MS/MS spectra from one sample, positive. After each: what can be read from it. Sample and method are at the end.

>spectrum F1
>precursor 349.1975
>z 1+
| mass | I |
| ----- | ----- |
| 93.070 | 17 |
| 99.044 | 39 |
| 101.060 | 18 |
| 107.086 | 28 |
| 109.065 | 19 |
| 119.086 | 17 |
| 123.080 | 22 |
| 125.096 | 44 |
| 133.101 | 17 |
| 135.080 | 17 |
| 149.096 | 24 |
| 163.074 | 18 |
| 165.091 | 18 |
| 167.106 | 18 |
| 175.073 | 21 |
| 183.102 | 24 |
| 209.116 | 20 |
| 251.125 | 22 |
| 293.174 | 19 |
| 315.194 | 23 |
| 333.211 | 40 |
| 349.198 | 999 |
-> Best ion formula, uncertain: C18H30NaO5+. Another ion of the same compound would help confirm this. Estimated probability 0.56. RT 224 s.
Peak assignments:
- 93.070 C7H9+
- 99.044 C5H7O2+
- 101.060 C5H9O2+
- 107.086 C8H11+
- 109.065 C7H9O+
- 119.086 C9H11+
- 123.080 C8H11O+
- 125.096 C8H13O+
- 133.101 C10H13+
- 135.080 C9H11O+
- 149.096 C10H13O+
- 163.074 C8H12NaO2+ (C10H18O3 lost)
- 165.091 C10H13O2+ (C8H17NaO3 lost)
- 167.106 C10H15O2+ (C8H15NaO3 lost)
- 175.073 C9H12NaO2+ (C9H18O3 lost)
- 183.102 C10H15O3+ (C8H15NaO2 lost)
- 209.116 C12H17O3+ (C6H13NaO2 lost)
- 251.125 C12H20NaO4+ (C6H10O lost)
- 293.174 C17H25O4+ (CH5NaO lost)
- 349.198 C18H30NaO5+ precursor

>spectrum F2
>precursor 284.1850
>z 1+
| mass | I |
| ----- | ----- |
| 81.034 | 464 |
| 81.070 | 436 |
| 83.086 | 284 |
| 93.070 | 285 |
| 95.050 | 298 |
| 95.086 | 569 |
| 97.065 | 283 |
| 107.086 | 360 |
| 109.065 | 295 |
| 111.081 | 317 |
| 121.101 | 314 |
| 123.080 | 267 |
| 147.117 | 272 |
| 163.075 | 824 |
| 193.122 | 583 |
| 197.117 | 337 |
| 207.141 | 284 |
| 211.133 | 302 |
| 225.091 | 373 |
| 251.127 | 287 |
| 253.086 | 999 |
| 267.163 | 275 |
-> Likely formula C15H22O4 ([M+NH4]+, ion C15H26NO4+). Estimated probability 0.79. RT 230 s.
Peak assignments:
- 81.034 C5H5O+
- 81.070 C6H9+
- 83.086 C6H11+
- 93.070 C7H9+ (C8H17NO4 lost)
- 95.050 C6H7O+ (C9H19NO3 lost)
- 95.086 C7H11+ (C8H15NO4 lost)
- 97.065 C6H9O+ (C9H17NO3 lost)
- 107.086 C8H11+ (C7H15NO4 lost)
- 109.065 C7H9O+ (C8H17NO3 lost)
- 111.081 C7H11O+ (C8H15NO3 lost)
- 121.101 C9H13+ (C6H13NO4 lost)
- 123.080 C8H11O+ (C7H15NO3 lost)
- 147.117 C11H15+ (C4H11NO4 lost)
- 193.122 C12H17O2+ (C3H9NO2 lost)
- 197.117 C11H17O3+ (C4H9NO lost)
- 211.133 C12H19O3+ (C3H7NO lost)

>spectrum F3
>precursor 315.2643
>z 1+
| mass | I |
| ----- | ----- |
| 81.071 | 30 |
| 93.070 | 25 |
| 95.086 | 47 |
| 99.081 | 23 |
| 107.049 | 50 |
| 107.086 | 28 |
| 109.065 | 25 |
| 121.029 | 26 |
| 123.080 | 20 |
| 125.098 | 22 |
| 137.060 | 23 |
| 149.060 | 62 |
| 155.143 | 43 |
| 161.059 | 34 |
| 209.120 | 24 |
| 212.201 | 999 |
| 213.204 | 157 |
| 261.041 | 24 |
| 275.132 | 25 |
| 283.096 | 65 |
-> Tentatively 2-[3-(decanoylamino)propyl-dimethylazaniumyl]acetate, CCCCCCCCCC(=O)NCCC[N+](C)(C)CC(=O)[O-] (C17H34N2O3, [M+H]+). Estimated probability 0.65. RT 227 s.
Structure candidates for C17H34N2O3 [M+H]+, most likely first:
- 2-[3-(decanoylamino)propyl-dimethylazaniumyl]acetate, CCCCCCCCCC(=O)NCCC[N+](C)(C)CC(=O)[O-]: 0.65
- not listed: 0.35
Peak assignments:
- 95.086 C7H11+
- 107.049 C7H7O+
- 149.060 C9H9O2+ (C8H26N2O lost)
- 155.143 C10H19O+ (C7H16N2O2 lost)
- 212.201 C13H26NO+ (C4H9NO2 lost)

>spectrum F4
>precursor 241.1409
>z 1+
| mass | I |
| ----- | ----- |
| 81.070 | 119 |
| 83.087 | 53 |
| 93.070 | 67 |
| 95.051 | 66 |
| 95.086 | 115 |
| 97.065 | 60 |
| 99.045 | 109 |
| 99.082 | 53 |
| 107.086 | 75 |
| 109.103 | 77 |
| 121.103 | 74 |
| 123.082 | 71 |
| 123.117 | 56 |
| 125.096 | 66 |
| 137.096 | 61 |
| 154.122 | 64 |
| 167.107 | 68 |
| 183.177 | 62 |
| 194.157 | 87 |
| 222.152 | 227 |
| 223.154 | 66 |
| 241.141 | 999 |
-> Composition C11H22NaO4+; not identified further. Another ion of the same compound would help confirm this. RT 235 s.

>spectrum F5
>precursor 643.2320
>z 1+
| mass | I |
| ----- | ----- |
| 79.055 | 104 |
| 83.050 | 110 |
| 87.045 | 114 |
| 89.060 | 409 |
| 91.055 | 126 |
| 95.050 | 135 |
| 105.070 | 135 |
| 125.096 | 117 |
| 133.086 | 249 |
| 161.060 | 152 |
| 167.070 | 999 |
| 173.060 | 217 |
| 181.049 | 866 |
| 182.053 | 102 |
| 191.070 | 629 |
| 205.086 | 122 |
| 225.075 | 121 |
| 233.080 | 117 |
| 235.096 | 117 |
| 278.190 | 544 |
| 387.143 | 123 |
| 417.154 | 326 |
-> Low-mass fragments fit 133.086 C6H13O3+, 125.096 C8H13O+, 105.070 C8H9+, 95.050 C6H7O+, 91.055 C7H7+, 89.060 C4H9O2+, 87.045 C4H7O2+. Possible markers: 133.086 (polyethylene glycol unit), 89.060 (polyethylene glycol unit). Tentative formulas, best first: C40H35O8+ 0.41. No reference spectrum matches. RT 234 s.

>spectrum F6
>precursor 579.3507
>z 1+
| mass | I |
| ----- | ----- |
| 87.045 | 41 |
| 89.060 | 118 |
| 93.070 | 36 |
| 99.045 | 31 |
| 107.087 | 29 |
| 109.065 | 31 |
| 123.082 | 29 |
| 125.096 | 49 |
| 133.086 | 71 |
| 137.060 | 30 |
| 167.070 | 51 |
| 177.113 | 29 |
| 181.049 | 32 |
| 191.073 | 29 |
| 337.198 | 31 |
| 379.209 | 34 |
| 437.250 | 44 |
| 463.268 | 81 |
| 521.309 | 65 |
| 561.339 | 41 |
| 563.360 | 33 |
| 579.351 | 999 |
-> Best ion formula, uncertain: C32H51O9+. A better scan would help confirm this. Estimated probability 0.77. RT 232 s.
Peak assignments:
- 87.045 C4H7O2+
- 93.070 C7H9+
- 99.045 C5H7O2+
- 109.065 C7H9O+
- 125.096 C8H13O+
- 137.060 C8H9O2+
- 167.070 C9H11O3+
- 181.049 C9H9O4+
- 463.268 C26H39O7+ (C6H12O2 lost)
- 521.309 C29H45O8+ (C3H6O lost)
- 579.351 C32H51O9+ precursor

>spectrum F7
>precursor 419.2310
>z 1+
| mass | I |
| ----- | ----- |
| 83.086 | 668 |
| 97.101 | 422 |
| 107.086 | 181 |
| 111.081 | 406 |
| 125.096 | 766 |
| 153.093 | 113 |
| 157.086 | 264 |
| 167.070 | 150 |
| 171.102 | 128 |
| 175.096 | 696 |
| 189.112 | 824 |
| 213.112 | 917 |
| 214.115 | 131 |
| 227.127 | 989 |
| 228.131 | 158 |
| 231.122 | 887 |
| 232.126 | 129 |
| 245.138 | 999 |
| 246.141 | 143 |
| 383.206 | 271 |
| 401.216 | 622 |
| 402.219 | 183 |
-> Low-mass fragments fit 171.102 C9H15O3+, 157.086 C8H13O3+, 125.096 C8H13O+, 111.081 C7H11O+, 107.086 C8H11+, 97.101 C7H13+, 83.086 C6H11+. No formula scored well. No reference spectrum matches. RT 225 s.

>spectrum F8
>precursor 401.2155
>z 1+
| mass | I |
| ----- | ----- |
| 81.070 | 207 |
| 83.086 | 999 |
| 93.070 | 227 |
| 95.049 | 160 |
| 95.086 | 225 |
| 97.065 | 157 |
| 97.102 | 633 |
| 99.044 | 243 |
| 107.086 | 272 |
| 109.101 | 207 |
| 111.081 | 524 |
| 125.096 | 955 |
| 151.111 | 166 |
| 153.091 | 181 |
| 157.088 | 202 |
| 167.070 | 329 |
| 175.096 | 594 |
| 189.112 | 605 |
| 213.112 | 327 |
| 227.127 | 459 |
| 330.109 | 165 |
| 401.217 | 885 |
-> Tentatively (AA-BD)2 cylic, O=C1CCCCC(=O)OCCCCOC(=O)CCCCC(=O)OCCCCO1 or a related isomer (C20H32O8, [M+H]+). A better scan would help confirm this. Estimated probability 0.53. RT 231 s.
Structure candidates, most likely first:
- (AA-BD)2 cylic, O=C1CCCCC(=O)OCCCCOC(=O)CCCCC(=O)OCCCCO1 as [M+H]+: 0.40
- (AA-BD)2 linear, O=C(O)CCCCC(=O)OCCCCOC(=O)CCCCC(=O)OCCCCO as [M+H-H2O]+: 0.03
- not listed: 0.57
Peak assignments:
- 81.070 C6H9+
- 83.086 C6H11+
- 93.070 C7H9+
- 95.049 C6H7O+
- 95.086 C7H11+
- 97.065 C6H9O+
- 97.102 C7H13+
- 99.044 C5H7O2+
- 107.086 C8H11+
- 109.101 C8H13+
- 111.081 C7H11O+
- 125.096 C8H13O+
- 151.111 C10H15O+
- 153.091 C9H13O2+
- 167.070 C9H11O3+
- 175.096 C8H15O4+
- 189.112 C9H17O4+
- 213.112 C11H17O4+ (C9H16O4 lost)
- 227.127 C12H19O4+ (C8H14O4 lost)
- 401.217 C20H33O8+ precursor

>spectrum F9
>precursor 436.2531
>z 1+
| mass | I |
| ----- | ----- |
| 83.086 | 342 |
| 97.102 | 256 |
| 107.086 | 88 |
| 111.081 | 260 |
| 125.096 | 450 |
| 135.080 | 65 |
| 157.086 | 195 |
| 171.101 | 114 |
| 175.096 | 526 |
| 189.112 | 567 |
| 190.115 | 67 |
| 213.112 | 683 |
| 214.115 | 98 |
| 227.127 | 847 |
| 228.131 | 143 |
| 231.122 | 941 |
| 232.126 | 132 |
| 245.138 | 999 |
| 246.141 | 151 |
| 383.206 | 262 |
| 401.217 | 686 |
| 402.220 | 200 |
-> Best ion formula, uncertain: C20H38NO9+. RT 226 s.
Peak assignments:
- 83.086 C6H11+
- 97.102 C7H13+
- 107.086 C8H11+
- 111.081 C7H11O+
- 125.096 C8H13O+
- 135.080 C9H11O+
- 157.086 C8H13O3+
- 171.101 C9H15O3+
- 175.096 C8H15O4+
- 189.112 C9H17O4+
- 213.112 C11H17O4+
- 227.127 C12H19O4+
- 231.122 C11H19O5+
- 245.138 C12H21O5+ (C8H17NO4 lost)
- 383.206 C20H31O7+ (2 H2O + NH3 lost)
- 401.217 C20H33O8+ (H2O + NH3 lost)

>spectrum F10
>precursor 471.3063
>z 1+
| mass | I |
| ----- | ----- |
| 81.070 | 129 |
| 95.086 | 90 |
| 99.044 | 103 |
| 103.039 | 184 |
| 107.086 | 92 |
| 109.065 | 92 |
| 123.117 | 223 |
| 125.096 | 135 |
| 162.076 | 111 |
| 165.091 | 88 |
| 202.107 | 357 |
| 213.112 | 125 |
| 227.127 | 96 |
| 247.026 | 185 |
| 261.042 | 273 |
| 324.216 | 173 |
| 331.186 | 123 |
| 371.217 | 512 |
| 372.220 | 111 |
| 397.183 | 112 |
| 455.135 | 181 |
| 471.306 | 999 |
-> Best ion formula, uncertain: C24H43N2O7+. A better scan would help confirm this. Estimated probability 0.76. RT 228 s.
Peak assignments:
- 81.070 C6H9+
- 95.086 C7H11+
- 99.044 C5H7O2+
- 103.039 C4H7O3+
- 107.086 C8H11+
- 109.065 C7H9O+
- 123.117 C9H15+
- 125.096 C8H13O+
- 162.076 C6H12NO4+
- 165.091 C10H13O2+
- 202.107 C9H16NO4+
- 213.112 C11H17O4+
- 227.127 C12H19O4+
- 324.216 C18H30NO4+ (C6H13NO3 lost)
- 331.186 C15H27N2O6+ (C9H16O lost)
- 371.217 C18H31N2O6+ (C6H12O lost)
- 471.306 C24H43N2O7+ precursor

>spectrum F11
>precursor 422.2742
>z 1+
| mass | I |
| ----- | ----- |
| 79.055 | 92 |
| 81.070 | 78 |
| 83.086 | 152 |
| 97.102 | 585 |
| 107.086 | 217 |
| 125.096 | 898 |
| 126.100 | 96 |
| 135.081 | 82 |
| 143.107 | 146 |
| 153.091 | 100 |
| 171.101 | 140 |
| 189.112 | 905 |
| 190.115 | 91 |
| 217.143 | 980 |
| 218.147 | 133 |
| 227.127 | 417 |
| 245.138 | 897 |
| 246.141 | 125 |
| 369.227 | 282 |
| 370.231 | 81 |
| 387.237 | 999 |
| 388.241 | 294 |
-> Best ion formula, uncertain: C20H40NO8+. RT 229 s.
Peak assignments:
- 79.055 C6H7+
- 81.070 C6H9+
- 83.086 C6H11+
- 97.102 C7H13+
- 107.086 C8H11+
- 125.096 C8H13O+
- 135.081 C9H11O+
- 143.107 C8H15O2+
- 153.091 C9H13O2+
- 171.101 C9H15O3+
- 189.112 C9H17O4+
- 217.143 C11H21O4+
- 227.127 C12H19O4+ (C8H21NO4 lost)
- 245.138 C12H21O5+ (C8H19NO3 lost)
- 369.227 C20H33O6+ (2 H2O + NH3 lost)
- 387.237 C20H35O7+ (H2O + NH3 lost)

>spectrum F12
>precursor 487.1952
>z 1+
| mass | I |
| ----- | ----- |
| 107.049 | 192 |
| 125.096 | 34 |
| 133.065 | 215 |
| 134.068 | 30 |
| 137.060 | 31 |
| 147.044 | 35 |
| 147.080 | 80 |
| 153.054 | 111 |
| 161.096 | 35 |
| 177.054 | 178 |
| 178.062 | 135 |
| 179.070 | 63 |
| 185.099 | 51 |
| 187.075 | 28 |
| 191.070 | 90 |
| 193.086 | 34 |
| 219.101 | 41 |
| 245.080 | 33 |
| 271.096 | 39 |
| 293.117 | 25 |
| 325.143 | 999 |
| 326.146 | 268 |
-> Best ion formula, uncertain: C26H31O9+. A better scan would help confirm this. Estimated probability 0.73. RT 223 s.
Peak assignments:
- 107.049 C7H7O+
- 133.065 C9H9O+
- 147.080 C10H11O+
- 153.054 C8H9O3+
- 177.054 C10H9O3+
- 178.062 C10H10O3+•
- 179.070 C10H11O3+
- 191.070 C11H11O3+
- 219.101 C13H15O3+
- 325.143 C20H21O4+ (C6H10O5 lost)

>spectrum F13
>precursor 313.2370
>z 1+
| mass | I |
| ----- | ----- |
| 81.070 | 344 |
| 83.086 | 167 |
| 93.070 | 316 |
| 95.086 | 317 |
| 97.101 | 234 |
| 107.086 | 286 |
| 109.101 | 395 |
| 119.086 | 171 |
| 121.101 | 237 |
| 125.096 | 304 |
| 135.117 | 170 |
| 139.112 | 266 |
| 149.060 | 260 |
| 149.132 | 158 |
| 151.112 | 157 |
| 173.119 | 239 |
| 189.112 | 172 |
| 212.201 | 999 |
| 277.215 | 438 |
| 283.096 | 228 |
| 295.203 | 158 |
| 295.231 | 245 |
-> Likely formula C18H32O4 ([M+H]+, ion C18H33O4+). Estimated probability 0.76. RT 231 s.
Peak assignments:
- 81.070 C6H9+
- 83.086 C6H11+
- 93.070 C7H9+
- 95.086 C7H11+
- 97.101 C7H13+
- 107.086 C8H11+
- 109.101 C8H13+
- 119.086 C9H11+ (C9H22O4 lost)
- 121.101 C9H13+ (C9H20O4 lost)
- 125.096 C8H13O+ (C10H20O3 lost)
- 135.117 C10H15+ (C8H18O4 lost)
- 139.112 C9H15O+ (C9H18O3 lost)
- 149.060 C9H9O2+ (C9H24O2 lost)
- 149.132 C11H17+ (C7H16O4 lost)
- 151.112 C10H15O+ (C8H18O3 lost)
- 189.112 C9H17O4+ (C9H16 lost)
- 277.215 C18H29O2+ (2 H2O lost)

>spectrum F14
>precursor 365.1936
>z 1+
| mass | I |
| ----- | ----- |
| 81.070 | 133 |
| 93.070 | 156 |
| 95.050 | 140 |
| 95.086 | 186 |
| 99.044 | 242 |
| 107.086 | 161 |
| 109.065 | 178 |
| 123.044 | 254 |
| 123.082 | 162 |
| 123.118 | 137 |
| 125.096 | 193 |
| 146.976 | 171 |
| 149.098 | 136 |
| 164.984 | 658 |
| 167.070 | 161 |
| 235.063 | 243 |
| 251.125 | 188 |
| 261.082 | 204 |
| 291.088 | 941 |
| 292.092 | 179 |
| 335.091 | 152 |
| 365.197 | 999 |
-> Best ion formula, uncertain: C20H29O6+. A better scan would help confirm this. RT 235 s.

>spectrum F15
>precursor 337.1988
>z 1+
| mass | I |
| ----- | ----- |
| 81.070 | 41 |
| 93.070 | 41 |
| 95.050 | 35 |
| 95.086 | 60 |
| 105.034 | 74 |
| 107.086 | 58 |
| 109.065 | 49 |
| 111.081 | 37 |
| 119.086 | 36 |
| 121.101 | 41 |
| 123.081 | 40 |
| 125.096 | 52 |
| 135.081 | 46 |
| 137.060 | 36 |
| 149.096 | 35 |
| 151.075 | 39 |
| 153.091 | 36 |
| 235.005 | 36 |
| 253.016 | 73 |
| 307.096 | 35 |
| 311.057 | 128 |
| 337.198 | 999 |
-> Low-mass fragments fit 135.081 C9H11O+, 125.096 C8H13O+, 123.081 C8H11O+, 121.101 C9H13+, 119.086 C9H11+, 111.081 C7H11O+, 109.065 C7H9O+, 107.086 C8H11+, 95.086 C7H11+, 95.050 C6H7O+, 93.070 C7H9+, 81.070 C6H9+. No formula scored well. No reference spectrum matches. RT 224 s.

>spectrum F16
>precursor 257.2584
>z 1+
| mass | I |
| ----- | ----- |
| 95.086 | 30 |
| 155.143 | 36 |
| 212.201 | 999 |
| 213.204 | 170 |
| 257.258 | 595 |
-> [M+H]+ of C15H32N2O, probably N-[3-(dimethylamino)propyl]decanamide, CCCCCCCCCC(=O)NCCCN(C)C. Class: Fatty Acyls. Estimated probability 0.79. RT 232 s.
Structure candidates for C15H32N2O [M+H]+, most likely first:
- N-[3-(dimethylamino)propyl]decanamide, CCCCCCCCCC(=O)NCCCN(C)C: 0.79
- not listed: 0.21
Peak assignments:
- 212.201 C13H26NO+ (C2H7N lost)
- 257.258 C15H33N2O+ precursor

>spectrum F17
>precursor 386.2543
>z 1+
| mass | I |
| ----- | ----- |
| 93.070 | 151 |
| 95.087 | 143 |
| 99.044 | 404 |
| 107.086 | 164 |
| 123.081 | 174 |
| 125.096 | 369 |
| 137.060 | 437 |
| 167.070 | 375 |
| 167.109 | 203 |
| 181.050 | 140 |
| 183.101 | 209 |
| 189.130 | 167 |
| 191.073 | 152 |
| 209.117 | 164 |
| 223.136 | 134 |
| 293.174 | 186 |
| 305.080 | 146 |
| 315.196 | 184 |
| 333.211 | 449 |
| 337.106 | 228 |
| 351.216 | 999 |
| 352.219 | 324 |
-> Likely formula C20H32O6 ([M+NH4]+, ion C20H36NO6+). A better scan would help confirm this. Estimated probability 0.87. RT 224 s.
Peak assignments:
- 93.070 C7H9+
- 99.044 C5H7O2+
- 107.086 C8H11+
- 123.081 C8H11O+
- 125.096 C8H13O+
- 137.060 C8H9O2+
- 167.070 C9H11O3+
- 181.050 C9H9O4+
- 183.101 C10H15O3+
- 209.117 C12H17O3+ (C8H19NO3 lost)
- 293.174 C17H25O4+ (C3H11NO2 lost)
- 315.196 C20H27O3+ (H9NO3 lost)
- 351.216 C20H31O5+ (H2O + NH3 lost)

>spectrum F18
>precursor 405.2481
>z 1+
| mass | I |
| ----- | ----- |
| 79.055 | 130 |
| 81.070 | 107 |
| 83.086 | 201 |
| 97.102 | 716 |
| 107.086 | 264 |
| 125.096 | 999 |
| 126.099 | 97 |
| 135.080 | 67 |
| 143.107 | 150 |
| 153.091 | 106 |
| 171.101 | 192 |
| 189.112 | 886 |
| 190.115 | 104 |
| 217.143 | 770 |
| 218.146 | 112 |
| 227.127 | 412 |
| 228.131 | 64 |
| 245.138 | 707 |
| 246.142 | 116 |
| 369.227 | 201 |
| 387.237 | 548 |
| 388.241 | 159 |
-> Best ion formula, uncertain: C20H37O8+. RT 229 s.
Peak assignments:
- 79.055 C6H7+
- 81.070 C6H9+
- 83.086 C6H11+
- 97.102 C7H13+
- 107.086 C8H11+
- 125.096 C8H13O+
- 135.080 C9H11O+
- 143.107 C8H15O2+
- 153.091 C9H13O2+
- 171.101 C9H15O3+
- 189.112 C9H17O4+
- 217.143 C11H21O4+ (C9H16O4 lost)
- 227.127 C12H19O4+ (C8H18O4 lost)
- 245.138 C12H21O5+ (C8H16O3 lost)
- 369.227 C20H33O6+ (2 H2O lost)
- 387.237 C20H35O7+ (H2O lost)

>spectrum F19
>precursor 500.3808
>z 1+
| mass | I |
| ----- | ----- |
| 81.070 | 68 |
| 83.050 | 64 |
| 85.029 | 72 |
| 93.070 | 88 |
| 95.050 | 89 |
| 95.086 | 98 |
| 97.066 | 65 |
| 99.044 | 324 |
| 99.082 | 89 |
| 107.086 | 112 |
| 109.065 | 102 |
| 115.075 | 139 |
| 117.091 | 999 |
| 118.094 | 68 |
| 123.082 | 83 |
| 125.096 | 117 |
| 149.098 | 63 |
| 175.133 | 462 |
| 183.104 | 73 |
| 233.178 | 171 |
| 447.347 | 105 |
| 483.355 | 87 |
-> Tentatively PPG (8), CC(O)COC(C)COC(C)COC(C)COC(C)COC(C)COC(C)COC(C)CO or a related isomer (C24H50O9, [M+NH4]+). Estimated probability 0.57. RT 236 s.
Structure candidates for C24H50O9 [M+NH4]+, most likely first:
- PPG (8), CC(O)COC(C)COC(C)COC(C)COC(C)COC(C)COC(C)COC(C)CO: 0.22
- CC(O)COC(C)COC(C)COC(C)COCC(C)OCC(C)OCC(C)OCC(C)O: 0.04
- OCCCOCCCOCCCOCCCOCCCOCCCOCCCOCCCO: 0.03
- not listed: 0.71
Peak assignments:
- 81.070 C6H9+
- 85.029 C4H5O2+
- 93.070 C7H9+
- 95.050 C6H7O+
- 95.086 C7H11+
- 99.044 C5H7O2+
- 107.086 C8H11+
- 109.065 C7H9O+
- 115.075 C6H11O2+
- 117.091 C6H13O2+
- 125.096 C8H13O+
- 175.133 C9H19O3+
- 233.178 C15H23NO+•

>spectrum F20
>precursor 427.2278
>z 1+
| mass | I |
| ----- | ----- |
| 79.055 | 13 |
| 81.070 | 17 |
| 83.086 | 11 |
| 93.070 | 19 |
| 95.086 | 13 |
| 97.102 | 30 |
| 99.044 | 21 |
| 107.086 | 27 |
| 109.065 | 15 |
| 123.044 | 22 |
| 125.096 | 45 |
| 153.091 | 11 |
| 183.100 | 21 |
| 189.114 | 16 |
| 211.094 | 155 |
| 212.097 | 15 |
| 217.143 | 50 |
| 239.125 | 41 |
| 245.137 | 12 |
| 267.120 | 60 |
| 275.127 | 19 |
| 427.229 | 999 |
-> Best ion formula, uncertain: C20H36NaO8+. RT 229 s.
Peak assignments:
- 79.055 C6H7+
- 81.070 C6H9+
- 83.086 C6H11+
- 93.070 C7H9+
- 95.086 C7H11+
- 97.102 C7H13+
- 99.044 C5H7O2+
- 107.086 C8H11+
- 109.065 C7H9O+
- 123.044 C7H7O2+
- 125.096 C8H13O+
- 153.091 C9H13O2+
- 183.100 C8H16NaO3+
- 211.094 C9H16NaO4+
- 217.143 C11H21O4+
- 239.125 C11H20NaO4+ (C9H16O4 lost)
- 245.137 C12H21O5+ (C8H15NaO3 lost)
- 267.120 C12H20NaO5+ (C8H16O3 lost)
- 427.229 C20H36NaO8+ precursor

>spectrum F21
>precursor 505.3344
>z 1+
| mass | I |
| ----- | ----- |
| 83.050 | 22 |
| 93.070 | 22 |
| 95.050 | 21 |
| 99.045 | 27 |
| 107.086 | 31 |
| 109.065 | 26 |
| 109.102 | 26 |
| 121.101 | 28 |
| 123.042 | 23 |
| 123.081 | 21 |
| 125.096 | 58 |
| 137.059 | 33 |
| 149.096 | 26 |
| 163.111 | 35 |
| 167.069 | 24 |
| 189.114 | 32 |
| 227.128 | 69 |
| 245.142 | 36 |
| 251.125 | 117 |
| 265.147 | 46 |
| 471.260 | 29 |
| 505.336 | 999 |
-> Tentatively PPG (8), CC(O)COC(C)COC(C)COC(C)COC(C)COC(C)COC(C)COC(C)CO or a related isomer (C24H50O9, [M+Na]+). Class: Organooxygen compounds. Another ion of the same compound would help confirm this. Estimated probability 0.51. RT 235 s.
Peak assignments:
- 83.050 C5H7O+
- 93.070 C7H9+
- 95.050 C6H7O+
- 107.086 C8H11+
- 109.065 C7H9O+
- 109.102 C8H13+
- 121.101 C9H13+
- 123.081 C8H11O+
- 125.096 C8H13O+
- 137.059 C8H9O2+
- 149.096 C10H13O+
- 163.111 C11H15O+
- 167.069 C9H11O3+
- 227.128 C12H19O4+
- 505.336 C24H50NaO9+ precursor

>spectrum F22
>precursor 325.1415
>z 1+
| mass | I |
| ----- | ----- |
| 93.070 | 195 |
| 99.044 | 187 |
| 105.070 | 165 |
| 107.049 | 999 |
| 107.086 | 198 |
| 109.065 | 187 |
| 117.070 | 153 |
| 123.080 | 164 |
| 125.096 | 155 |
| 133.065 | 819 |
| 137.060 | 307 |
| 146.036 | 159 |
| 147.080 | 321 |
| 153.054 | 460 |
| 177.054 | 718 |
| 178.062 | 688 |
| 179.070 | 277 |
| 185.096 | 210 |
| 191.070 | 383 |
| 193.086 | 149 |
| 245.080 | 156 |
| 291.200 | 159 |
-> Low-mass fragments fit 153.054 C8H9O3+, 125.096 C8H13O+, 123.080 C8H11O+, 117.070 C9H9+, 109.065 C7H9O+, 107.086 C8H11+, 107.049 C7H7O+, 105.070 C8H9+, 99.044 C5H7O2+, 93.070 C7H9+. Tentative formulas, best first: C13H26O7P+ 0.24. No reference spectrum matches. RT 223 s.

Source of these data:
Listed for the study as a whole: Homo sapiens, environmental samples
MS platform: Orbitrap (Q-Exactive)
Preparation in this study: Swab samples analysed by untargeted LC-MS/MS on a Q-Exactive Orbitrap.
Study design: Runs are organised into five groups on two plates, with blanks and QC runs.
Material: swab
